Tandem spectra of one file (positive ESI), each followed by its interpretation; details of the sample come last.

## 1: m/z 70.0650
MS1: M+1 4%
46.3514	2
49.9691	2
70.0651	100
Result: Ion formula C4H8N+; adduct and structure open. This scan alone may not settle the call. Observed at 7.3 min. Collision energy 50.

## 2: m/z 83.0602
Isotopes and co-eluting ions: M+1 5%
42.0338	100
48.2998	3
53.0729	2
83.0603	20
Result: Ion formula C4H7N2+; adduct and structure open. This scan alone may not settle the call. Confidence 0.98. Observed at 7.3 min. Collision energy 50.

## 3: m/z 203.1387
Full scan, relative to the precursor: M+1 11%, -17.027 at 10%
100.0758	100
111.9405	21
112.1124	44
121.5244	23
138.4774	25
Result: Ion formula C9H19N2O3+; adduct and structure open. Confidence 0.99. Observed at 7.3 min. Collision energy 50.

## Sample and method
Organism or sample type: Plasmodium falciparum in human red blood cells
Instrument: Thermo Orbitrap Exploris 240
Strain: PfD7-GFP
Health: infected
Material: red blood cells
Time: 12 h
Treatment: vehicle (DMSO)
Sample: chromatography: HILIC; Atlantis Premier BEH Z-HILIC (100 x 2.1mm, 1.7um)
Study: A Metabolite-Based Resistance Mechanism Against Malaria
